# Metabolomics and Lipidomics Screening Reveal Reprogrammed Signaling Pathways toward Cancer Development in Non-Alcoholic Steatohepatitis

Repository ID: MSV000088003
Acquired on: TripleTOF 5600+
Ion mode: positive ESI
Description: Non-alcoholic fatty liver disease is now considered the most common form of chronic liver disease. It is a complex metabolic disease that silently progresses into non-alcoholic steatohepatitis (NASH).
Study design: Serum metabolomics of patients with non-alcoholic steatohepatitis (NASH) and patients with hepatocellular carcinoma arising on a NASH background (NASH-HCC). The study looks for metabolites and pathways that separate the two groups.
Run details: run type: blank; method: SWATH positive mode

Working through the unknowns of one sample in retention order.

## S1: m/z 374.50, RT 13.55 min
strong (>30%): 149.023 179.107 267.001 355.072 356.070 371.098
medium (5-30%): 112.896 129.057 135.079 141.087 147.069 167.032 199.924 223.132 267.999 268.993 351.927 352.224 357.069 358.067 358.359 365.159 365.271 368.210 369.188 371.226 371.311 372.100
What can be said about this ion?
Reads as siloxane background ion. This scan alone may not settle the call.

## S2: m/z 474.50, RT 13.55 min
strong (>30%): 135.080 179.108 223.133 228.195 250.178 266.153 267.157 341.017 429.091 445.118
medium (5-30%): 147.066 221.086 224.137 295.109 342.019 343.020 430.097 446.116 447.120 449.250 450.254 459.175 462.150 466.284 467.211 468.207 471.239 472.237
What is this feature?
Reads as siloxane background ion. This scan alone may not settle the call.

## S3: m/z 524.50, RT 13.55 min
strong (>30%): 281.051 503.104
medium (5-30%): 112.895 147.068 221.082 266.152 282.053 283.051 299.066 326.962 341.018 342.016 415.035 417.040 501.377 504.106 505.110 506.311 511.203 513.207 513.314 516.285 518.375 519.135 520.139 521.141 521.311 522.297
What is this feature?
Reads as siloxane background ion.

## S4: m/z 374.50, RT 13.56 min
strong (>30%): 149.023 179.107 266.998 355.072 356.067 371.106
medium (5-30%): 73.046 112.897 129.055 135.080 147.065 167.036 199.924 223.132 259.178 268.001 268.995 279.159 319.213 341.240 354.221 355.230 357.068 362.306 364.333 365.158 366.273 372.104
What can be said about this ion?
Reads as siloxane background ion. This scan alone may not settle the call.

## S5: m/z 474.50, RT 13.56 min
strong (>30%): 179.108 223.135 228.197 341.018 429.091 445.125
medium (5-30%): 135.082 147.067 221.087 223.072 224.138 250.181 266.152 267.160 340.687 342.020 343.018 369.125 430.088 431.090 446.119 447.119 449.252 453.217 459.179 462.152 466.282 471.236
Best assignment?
Reads as siloxane background ion. This scan alone may not settle the call.

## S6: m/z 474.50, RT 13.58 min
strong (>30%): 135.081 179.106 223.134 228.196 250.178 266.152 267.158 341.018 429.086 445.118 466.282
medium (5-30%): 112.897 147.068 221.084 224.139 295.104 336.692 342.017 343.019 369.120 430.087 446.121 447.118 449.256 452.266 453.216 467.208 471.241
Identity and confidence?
Reads as siloxane background ion. This scan alone may not settle the call.

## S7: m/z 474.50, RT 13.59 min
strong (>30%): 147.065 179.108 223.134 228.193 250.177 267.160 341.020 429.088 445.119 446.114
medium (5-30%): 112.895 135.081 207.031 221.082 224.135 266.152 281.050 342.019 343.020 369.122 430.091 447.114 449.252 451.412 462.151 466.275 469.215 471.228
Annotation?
Reads as siloxane background ion. This scan alone may not settle the call.

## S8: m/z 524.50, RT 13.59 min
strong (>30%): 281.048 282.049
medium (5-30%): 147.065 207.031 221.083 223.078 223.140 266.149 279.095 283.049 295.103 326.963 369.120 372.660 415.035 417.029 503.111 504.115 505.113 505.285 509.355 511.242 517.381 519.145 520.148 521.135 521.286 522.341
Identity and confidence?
Reads as siloxane background ion.

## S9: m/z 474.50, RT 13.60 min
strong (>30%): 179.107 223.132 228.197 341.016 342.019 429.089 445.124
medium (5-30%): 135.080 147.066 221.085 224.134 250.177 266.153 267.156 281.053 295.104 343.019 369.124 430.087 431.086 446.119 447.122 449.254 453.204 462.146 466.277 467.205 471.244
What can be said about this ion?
Reads as siloxane background ion. This scan alone may not settle the call.

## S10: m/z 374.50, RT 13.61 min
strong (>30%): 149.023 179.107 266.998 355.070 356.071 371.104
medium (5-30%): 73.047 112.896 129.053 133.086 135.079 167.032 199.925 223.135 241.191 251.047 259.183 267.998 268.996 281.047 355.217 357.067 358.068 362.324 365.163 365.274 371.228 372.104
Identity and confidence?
Reads as siloxane background ion.

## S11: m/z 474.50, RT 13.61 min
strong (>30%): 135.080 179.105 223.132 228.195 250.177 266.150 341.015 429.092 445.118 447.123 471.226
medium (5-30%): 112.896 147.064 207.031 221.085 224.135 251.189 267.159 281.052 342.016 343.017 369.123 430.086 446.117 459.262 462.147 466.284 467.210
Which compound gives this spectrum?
Reads as siloxane background ion. This scan alone may not settle the call.

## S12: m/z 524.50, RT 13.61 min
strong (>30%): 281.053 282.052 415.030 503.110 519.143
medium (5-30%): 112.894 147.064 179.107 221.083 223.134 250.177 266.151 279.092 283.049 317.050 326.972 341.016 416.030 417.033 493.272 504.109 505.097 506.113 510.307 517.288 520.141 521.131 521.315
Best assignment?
Reads as siloxane background ion.

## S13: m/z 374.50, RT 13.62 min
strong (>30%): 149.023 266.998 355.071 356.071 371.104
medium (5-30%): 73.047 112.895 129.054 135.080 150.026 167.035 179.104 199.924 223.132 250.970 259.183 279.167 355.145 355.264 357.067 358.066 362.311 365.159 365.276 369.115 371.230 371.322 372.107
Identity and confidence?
Reads as siloxane background ion. This scan alone may not settle the call.

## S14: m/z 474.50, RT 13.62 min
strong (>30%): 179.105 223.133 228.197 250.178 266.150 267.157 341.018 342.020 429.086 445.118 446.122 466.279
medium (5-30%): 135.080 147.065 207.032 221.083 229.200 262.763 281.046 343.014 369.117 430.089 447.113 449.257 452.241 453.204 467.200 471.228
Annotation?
Reads as siloxane background ion. This scan alone may not settle the call.

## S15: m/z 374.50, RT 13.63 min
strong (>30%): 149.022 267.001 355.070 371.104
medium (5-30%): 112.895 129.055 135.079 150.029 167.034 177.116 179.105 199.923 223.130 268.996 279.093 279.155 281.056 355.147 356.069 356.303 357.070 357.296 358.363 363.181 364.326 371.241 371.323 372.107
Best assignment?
Reads as siloxane background ion. This scan alone may not settle the call.

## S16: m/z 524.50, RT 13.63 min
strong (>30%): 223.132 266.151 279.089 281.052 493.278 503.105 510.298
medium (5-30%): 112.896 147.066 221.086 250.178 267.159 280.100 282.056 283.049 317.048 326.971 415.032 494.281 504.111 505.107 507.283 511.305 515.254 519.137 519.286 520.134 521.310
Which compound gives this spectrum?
Reads as siloxane background ion. This scan alone may not settle the call.

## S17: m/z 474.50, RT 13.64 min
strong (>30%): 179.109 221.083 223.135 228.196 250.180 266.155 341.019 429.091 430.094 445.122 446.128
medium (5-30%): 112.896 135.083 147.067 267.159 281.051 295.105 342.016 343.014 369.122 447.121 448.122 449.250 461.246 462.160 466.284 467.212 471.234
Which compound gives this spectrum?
Reads as siloxane background ion. This scan alone may not settle the call.

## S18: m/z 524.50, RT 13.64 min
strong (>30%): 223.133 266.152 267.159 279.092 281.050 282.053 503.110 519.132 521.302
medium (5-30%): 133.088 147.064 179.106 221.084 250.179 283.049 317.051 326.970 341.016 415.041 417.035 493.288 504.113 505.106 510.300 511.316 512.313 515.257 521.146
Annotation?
Reads as siloxane background ion. This scan alone may not settle the call.

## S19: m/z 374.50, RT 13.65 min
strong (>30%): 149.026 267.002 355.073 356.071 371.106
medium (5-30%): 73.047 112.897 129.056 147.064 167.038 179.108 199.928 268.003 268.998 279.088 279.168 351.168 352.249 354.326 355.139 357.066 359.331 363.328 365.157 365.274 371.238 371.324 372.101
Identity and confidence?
Reads as siloxane background ion. This scan alone may not settle the call.
